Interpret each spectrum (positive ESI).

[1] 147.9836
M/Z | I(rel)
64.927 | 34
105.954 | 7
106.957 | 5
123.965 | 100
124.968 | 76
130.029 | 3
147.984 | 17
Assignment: Reads as inorganic or metal-containing ion. (p = 0.80). tR 5.1 min.

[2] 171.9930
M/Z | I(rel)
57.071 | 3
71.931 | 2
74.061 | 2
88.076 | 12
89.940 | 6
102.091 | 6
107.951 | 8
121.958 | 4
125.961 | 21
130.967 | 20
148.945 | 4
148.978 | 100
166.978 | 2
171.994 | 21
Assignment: Reads as inorganic or metal-containing ion. (p = 0.80). tR 5.0 min.

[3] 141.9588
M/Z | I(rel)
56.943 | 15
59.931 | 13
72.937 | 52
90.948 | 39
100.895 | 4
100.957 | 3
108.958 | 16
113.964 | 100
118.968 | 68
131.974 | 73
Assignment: Reads as inorganic or metal-containing ion. (p = 0.80). tR 5.1 min.

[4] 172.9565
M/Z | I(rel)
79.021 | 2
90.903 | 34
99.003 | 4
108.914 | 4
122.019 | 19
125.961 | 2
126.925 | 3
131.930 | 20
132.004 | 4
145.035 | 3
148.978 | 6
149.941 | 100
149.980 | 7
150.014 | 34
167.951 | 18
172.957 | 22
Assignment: Reads as inorganic or metal-containing ion. (p = 0.80). tR 4.8 min.

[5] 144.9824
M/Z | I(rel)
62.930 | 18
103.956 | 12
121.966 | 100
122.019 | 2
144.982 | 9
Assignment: Reads as inorganic or metal-containing ion. (p = 0.80). tR 5.0 min.

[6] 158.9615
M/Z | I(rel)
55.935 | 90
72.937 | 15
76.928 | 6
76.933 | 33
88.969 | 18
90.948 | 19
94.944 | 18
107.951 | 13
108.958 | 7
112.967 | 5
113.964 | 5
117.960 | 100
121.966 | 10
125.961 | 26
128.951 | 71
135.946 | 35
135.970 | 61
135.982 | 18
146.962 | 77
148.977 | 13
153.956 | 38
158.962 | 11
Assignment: Reads as inorganic or metal-containing ion. (p = 0.80). tR 5.0 min.

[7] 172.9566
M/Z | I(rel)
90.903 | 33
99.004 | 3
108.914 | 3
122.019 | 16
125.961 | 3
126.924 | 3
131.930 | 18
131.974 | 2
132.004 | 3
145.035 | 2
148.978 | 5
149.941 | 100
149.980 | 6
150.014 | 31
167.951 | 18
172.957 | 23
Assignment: Reads as inorganic or metal-containing ion. (p = 0.80). tR 5.2 min.

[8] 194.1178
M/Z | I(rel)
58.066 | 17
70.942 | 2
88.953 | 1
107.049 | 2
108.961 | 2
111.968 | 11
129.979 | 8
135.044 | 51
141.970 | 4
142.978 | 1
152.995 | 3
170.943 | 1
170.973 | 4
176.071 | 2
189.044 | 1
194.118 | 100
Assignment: Best ion formula, uncertain: C11H16NO2+. The call may need more than this one scan. (p = 0.84). tR 4.9 min.
Assigned peaks: 194.118 C11H16NO2+ precursor | 135.044 C8H7O2+ | 107.049 C7H7O+ | 58.066 C3H8N+
Possible structures for C11H16NO2 [M]+ (probability): (4-carboxyphenyl)methyl-trimethylazanium, C[N+](C)(C)Cc1ccc(C(=O)O)cc1 (0.41) | (3-carboxyphenyl)methyl-trimethylazanium, C[N+](C)(C)Cc1cccc(C(=O)O)c1 (0.04) | not listed (0.55)

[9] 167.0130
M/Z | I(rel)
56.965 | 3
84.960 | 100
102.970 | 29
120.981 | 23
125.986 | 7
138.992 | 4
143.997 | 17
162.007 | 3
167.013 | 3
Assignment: Reads as inorganic or metal-containing ion. (p = 0.80). tR 4.6 min.

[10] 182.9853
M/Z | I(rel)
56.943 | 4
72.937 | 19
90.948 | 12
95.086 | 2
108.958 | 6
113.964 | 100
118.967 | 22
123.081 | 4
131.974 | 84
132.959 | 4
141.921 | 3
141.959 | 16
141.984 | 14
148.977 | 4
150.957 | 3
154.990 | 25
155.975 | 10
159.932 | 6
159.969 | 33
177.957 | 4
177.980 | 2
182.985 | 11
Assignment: Reads as inorganic or metal-containing ion. (p = 0.80). tR 5.1 min.

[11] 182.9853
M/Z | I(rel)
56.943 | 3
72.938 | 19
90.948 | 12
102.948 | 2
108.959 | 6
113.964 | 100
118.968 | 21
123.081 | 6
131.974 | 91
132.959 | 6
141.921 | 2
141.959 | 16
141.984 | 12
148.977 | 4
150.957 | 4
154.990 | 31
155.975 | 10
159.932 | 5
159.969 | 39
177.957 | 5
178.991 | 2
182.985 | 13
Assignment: Reads as inorganic or metal-containing ion. (p = 0.80). tR 4.8 min.

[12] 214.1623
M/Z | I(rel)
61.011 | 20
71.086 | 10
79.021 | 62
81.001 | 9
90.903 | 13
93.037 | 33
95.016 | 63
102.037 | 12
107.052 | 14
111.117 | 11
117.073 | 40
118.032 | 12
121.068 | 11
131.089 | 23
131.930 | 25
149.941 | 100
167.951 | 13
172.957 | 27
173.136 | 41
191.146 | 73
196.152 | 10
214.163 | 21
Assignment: Unknown. tR 4.9 min.

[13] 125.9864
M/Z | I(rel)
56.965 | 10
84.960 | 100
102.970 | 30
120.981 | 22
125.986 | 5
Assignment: Probably not a sample metabolite as such: calcium adduct ion, CaC3H4NO2+. (p = 0.65). tR 4.8 min.

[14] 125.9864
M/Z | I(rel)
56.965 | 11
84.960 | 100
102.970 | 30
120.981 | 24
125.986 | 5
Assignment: Probably not a sample metabolite as such: calcium adduct ion, CaC3H4NO2+. (p = 0.65). tR 5.1 min.

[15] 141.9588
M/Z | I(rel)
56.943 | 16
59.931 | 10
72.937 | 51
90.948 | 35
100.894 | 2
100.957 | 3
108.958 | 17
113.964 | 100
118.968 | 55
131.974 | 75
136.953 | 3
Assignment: Reads as inorganic or metal-containing ion. (p = 0.80). tR 4.8 min.

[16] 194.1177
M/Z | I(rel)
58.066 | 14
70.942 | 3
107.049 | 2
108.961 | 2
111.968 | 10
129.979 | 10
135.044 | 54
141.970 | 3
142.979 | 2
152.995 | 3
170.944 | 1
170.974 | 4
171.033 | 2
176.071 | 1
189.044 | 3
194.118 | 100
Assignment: Best ion formula, uncertain: C11H16NO2+. The call may need more than this one scan. (p = 0.84). tR 5.2 min.
Assigned peaks: 194.118 C11H16NO2+ precursor | 135.044 C8H7O2+ | 58.066 C3H8N+
Possible structures for C11H16NO2 [M]+ (probability): (4-carboxyphenyl)methyl-trimethylazanium, C[N+](C)(C)Cc1ccc(C(=O)O)cc1 (0.41) | (3-carboxyphenyl)methyl-trimethylazanium, C[N+](C)(C)Cc1cccc(C(=O)O)c1 (0.04) | not listed (0.55)

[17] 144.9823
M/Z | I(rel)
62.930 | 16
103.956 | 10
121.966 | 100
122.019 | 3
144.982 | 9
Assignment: Reads as inorganic or metal-containing ion. (p = 0.80). tR 4.7 min.

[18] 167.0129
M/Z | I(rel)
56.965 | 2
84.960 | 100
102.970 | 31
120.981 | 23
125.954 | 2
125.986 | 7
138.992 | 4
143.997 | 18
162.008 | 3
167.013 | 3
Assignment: Reads as inorganic or metal-containing ion. (p = 0.80). tR 4.9 min.

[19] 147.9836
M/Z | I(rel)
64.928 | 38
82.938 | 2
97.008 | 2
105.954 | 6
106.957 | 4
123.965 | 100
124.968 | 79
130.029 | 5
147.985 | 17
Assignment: Reads as inorganic or metal-containing ion. (p = 0.80). tR 4.8 min.

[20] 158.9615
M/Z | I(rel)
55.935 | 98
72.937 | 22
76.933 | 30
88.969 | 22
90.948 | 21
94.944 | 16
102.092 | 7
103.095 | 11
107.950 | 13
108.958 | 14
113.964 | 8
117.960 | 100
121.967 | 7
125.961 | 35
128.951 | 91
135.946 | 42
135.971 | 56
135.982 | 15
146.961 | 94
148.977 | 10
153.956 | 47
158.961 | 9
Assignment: Reads as inorganic or metal-containing ion. (p = 0.80). tR 4.6 min.

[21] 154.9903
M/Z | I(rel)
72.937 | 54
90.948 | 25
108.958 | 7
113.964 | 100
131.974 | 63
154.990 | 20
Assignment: Reads as inorganic or metal-containing ion. (p = 0.80). tR 5.0 min.

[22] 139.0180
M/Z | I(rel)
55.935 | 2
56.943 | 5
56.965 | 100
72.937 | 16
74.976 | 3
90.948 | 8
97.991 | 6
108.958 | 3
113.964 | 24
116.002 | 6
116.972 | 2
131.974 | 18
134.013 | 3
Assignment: Reads as inorganic or metal-containing ion. (p = 0.80). tR 4.9 min.

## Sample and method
Sample origin: Homo sapiens
Instrument: Q Exactive
Study design: Plasma and cerebrospinal fluid from people with HIV-associated neurocognitive disorder were analysed on a Q Exactive with three different LC columns (C8, C18, polar C18). The design is a column comparison test rather than a biological comparison.
Preparation in this study: Positive mode LC-MS/MS on Q Exactive with C8, C18 or polar C18 columns.
Run details: method: positive mode, C8 column, Q Exactive
Dataset: HIV-Associated Neurocognitive Disorder Column Test
Tags: HIV, plasma, CSF, C18, C18 polar
